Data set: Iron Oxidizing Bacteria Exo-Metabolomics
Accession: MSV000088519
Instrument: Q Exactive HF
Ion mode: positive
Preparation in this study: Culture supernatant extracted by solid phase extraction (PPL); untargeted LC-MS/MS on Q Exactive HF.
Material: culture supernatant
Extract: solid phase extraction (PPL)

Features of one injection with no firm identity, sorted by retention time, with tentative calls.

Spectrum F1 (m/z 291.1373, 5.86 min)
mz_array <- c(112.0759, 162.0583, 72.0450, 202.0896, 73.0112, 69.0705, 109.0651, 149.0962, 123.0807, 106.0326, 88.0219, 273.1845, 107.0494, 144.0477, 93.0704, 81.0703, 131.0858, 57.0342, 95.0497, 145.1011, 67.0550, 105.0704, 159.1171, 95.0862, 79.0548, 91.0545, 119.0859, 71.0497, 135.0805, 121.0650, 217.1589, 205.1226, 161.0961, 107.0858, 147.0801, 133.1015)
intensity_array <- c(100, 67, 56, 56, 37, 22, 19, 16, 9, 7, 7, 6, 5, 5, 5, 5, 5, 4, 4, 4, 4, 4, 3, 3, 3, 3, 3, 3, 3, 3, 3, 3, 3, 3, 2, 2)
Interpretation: Tentative composition C12H23N2O4S+. Confidence 0.54.
Structure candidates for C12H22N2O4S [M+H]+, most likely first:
CCCS(=O)(=O)N1CC2CC(C(=O)N(C)C)C(C1)O2: 8%
CC1CCCCN1S(=O)(=O)NC1CCC(C(=O)O)C1: 3%
other: 89%

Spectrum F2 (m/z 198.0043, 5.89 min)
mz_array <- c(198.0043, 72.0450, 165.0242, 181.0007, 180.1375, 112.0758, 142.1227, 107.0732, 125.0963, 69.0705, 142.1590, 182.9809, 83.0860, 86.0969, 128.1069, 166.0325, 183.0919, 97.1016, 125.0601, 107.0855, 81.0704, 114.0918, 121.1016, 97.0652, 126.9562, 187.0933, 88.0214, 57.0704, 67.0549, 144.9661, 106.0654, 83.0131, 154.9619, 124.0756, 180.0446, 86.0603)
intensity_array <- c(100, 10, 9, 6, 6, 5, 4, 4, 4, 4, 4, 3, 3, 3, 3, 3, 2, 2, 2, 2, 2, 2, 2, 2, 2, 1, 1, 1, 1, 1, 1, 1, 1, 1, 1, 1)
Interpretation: By mass alone: 83.0131 C4H3O2+. No formula scored well. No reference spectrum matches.

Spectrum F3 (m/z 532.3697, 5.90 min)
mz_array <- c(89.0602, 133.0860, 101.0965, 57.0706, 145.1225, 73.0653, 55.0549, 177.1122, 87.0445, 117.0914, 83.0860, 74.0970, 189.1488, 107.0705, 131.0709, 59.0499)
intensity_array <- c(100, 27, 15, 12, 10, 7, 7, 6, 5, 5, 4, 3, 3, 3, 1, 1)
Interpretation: Tentatively CCCCOCCOCCOCCOCCOCCOCCOCCOCCOCCOCCO (C24H50O11, [M+NH4]+). Class: Organooxygen compounds. Confidence 0.64.
Structure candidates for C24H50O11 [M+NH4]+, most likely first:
CCCCOCCOCCOCCOCCOCCOCCOCCOCCOCCOCCO: 64%
other: 36%

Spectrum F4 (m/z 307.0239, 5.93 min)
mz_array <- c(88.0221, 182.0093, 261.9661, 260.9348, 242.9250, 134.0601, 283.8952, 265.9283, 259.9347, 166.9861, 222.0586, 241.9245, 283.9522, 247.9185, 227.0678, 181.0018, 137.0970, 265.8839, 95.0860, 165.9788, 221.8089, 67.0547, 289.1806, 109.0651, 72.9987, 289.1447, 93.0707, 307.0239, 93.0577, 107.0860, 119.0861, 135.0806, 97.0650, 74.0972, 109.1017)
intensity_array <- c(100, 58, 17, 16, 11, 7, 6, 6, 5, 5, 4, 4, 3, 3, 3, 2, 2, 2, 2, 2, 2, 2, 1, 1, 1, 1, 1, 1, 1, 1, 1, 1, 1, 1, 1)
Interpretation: Neutral losses: C2H7N to 261.9661. Tentative composition C10H15N2O3S3+. Confidence 0.55.

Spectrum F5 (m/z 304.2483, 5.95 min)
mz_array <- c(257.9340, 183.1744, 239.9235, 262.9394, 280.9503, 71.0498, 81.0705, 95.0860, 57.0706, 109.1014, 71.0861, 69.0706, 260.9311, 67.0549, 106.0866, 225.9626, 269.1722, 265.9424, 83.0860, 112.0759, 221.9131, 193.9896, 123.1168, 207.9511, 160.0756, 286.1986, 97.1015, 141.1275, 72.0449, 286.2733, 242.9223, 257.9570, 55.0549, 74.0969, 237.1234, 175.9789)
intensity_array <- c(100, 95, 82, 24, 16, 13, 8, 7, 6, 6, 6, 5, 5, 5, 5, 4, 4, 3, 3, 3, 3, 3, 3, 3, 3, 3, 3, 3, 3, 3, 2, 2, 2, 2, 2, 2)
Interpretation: Tentative composition C16H34NO4+. Much of the strong signal is not assigned to this ion.

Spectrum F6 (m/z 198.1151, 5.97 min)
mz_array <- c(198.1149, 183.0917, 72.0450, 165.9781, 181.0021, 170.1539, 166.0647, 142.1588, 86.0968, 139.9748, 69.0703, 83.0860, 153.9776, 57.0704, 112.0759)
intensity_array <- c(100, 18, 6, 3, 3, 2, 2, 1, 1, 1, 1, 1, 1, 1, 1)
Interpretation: No formula scored well. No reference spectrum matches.

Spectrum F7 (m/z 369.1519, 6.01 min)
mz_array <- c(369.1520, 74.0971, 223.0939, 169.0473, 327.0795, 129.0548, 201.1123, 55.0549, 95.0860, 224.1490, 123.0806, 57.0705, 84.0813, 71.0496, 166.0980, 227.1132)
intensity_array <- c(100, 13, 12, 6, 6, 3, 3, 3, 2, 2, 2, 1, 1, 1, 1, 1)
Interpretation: Neutral losses: C6H10O4 to 223.0939. By mass alone: 129.0548 C6H9O3+, 123.0806 C8H11O+, 95.0860 C7H11+, 84.0813 C5H10N+, 57.0705 C4H9+. No formula scored well. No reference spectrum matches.

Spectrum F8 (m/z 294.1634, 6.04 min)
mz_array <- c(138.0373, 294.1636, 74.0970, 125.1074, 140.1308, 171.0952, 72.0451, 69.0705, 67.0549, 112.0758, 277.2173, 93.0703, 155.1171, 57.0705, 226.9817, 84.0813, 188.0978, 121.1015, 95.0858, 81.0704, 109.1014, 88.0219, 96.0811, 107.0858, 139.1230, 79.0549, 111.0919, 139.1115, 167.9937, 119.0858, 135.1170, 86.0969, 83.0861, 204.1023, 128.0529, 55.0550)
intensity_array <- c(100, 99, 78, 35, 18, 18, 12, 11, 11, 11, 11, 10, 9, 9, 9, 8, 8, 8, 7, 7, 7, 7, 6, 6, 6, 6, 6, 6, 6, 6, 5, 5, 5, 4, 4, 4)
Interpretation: By mass alone: 125.1074 C7H13N2+, 112.0758 C6H10NO+, 74.0970 C4H12N+, 69.0705 C5H9+, 67.0549 C5H7+. Candidate ion formulas, none certain: C15H24N3OS+, score 0.51. The first would be C15H23N3OS as [M+H]+. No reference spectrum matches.

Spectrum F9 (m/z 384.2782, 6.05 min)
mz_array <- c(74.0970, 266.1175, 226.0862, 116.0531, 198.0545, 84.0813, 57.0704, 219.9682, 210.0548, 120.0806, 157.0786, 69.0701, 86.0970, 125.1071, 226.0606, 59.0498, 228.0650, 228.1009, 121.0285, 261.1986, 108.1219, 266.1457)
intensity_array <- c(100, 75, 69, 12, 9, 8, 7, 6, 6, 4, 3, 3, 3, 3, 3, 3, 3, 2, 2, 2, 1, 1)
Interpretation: By mass alone: 84.0813 C5H10N+, 74.0970 C4H12N+, 57.0704 C4H9+. No formula scored well. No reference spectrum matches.

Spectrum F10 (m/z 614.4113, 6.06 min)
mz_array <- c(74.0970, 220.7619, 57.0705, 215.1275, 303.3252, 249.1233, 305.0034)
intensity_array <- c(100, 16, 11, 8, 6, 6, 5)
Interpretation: By mass alone: 74.0970 C4H12N+, 57.0705 C4H9+. No formula scored well. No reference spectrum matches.

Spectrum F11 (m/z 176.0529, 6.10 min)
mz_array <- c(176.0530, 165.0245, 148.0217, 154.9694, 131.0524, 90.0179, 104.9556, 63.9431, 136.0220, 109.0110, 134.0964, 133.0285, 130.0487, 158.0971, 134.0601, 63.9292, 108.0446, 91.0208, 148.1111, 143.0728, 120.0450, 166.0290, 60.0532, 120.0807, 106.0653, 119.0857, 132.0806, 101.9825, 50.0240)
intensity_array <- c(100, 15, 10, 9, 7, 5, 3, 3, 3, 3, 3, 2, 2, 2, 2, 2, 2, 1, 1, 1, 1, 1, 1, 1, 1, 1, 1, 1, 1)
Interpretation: Neutral losses: C2H4 to 148.0217, CH2O2 to 130.0487. No formula scored well. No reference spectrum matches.

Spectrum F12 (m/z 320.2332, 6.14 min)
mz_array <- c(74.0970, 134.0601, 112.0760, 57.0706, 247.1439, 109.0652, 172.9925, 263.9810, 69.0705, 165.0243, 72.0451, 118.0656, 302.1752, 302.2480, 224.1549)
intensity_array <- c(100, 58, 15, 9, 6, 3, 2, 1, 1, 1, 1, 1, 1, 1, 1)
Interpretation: Tentative composition C18H30N3O2+. Confidence 0.56.

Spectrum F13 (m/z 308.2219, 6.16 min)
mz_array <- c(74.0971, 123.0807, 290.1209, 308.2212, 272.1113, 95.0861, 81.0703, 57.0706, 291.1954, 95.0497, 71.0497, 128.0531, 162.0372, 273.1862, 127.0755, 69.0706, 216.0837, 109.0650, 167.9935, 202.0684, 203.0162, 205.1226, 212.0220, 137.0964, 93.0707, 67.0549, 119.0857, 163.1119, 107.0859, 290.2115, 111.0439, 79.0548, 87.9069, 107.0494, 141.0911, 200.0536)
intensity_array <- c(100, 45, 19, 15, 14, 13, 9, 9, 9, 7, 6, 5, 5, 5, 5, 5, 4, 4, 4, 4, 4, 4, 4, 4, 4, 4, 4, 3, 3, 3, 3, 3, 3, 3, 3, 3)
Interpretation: C18H30NO3+; most likely C18H29NO3 as [M+H]+. No structure assigned. Confidence 0.74.

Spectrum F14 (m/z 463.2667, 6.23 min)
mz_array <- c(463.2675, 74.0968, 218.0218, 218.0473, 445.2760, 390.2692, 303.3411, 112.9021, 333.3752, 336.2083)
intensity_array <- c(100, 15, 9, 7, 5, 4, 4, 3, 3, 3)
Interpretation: Tentatively Admilparant, CCCN(C)C(=O)OCc1c(-c2ccc(OC3CCCC(C(=O)O)C3)c(C)n2)nnn1C (C22H31N5O5, [M+NH4]+). Confidence 0.52.
Structure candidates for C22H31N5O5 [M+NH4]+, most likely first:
Admilparant, CCCN(C)C(=O)OCc1c(-c2ccc(OC3CCCC(C(=O)O)C3)c(C)n2)nnn1C: 52%
other: 48%

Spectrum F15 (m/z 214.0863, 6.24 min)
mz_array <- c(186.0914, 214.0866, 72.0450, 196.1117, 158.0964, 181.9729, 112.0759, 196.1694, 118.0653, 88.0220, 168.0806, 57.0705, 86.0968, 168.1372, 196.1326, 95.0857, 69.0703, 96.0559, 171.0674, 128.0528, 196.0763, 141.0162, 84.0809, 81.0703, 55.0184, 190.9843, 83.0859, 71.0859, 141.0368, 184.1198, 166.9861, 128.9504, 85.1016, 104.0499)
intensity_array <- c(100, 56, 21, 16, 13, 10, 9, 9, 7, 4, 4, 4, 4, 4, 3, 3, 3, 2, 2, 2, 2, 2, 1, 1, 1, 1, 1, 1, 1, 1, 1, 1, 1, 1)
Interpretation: Neutral losses: CO to 186.0914. Tentative composition C13H12NO2+. This spectrum alone may not be enough to confirm it. Confidence 0.84.

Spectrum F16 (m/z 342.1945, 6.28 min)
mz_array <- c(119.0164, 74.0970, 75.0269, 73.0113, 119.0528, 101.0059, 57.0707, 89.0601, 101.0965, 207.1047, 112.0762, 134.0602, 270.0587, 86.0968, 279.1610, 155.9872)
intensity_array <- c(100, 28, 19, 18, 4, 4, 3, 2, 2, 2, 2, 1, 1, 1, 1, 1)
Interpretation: By mass alone: 74.0970 C4H12N+. Candidate ion formulas, none certain: C14H32NO6S+, score 0.31. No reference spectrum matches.
